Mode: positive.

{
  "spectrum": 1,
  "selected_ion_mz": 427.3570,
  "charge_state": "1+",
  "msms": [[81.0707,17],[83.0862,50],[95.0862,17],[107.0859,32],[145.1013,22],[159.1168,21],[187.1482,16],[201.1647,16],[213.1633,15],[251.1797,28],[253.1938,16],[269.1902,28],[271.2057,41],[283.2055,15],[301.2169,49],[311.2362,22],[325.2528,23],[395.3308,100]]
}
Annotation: The ion is C29H47O2+. tR 12.5 min.
Assigned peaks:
- 81.0707 C6H9+
- 83.0862 C6H11+
- 95.0862 C7H11+
- 107.0859 C8H11+
- 159.1168 C12H15+
- 187.1482 C14H19+
- 201.1647 C15H21+
- 269.1902 C19H25O+
- 271.2057 C19H27O+
- 301.2169 C20H29O2+
- 325.2528 C23H33O+

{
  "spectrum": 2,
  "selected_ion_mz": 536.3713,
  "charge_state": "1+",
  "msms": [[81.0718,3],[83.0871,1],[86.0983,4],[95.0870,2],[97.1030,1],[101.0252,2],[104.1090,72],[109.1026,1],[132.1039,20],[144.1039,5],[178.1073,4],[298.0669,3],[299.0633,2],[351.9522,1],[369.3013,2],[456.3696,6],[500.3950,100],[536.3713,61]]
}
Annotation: Ion formula probably C27H55NO7P+. Much of the strong signal is not assigned to this ion. tR 12.1 min.

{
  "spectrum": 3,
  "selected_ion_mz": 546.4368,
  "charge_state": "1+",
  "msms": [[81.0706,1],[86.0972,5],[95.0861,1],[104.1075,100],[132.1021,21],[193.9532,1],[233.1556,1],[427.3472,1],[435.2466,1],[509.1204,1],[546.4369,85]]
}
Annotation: Likely CCCCCCCCCCCCCCCCCCCC(=O)OCC(O)COC(OCC[N+](C)(C)C)C(=O)[O-] or a close isomer (C30H59NO7, [M+H]+). Class: Organonitrogen compounds. tR 13.0 min.
Ranked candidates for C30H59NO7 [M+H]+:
- 0.79 CCCCCCCCCCCCCCCCCCCC(=O)OCC(O)COC(OCC[N+](C)(C)C)C(=O)[O-]
- 0.21 something else
Assigned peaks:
- 86.0972 C5H12N+
- 104.1075 C5H14NO+
- 132.1021 C6H14NO2+
- 546.4369 C30H60NO7+ precursor

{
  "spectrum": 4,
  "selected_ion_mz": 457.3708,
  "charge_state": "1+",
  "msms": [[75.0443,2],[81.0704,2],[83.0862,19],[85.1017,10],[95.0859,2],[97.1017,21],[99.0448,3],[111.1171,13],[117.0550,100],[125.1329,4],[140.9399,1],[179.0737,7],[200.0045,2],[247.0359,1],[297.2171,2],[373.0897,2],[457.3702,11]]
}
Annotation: Tentative formulas, best first: C27H53O3S+ (score 0.56, explains 85%). Top candidate: [M+H]+ of C27H52O3S. Under C27H53O3S+: fragment formulas: 179.0737 C7H15O3S+, 125.1329 C9H17+, 117.0550 C5H9O3+, 111.1171 C8H15+, 97.1017 C7H13+, 85.1017 C6H13+, 83.0862 C6H11+. tR 12.9 min.

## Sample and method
Source given for the study: environmental samples
Mass spectrometer: Q Exactive
Preparation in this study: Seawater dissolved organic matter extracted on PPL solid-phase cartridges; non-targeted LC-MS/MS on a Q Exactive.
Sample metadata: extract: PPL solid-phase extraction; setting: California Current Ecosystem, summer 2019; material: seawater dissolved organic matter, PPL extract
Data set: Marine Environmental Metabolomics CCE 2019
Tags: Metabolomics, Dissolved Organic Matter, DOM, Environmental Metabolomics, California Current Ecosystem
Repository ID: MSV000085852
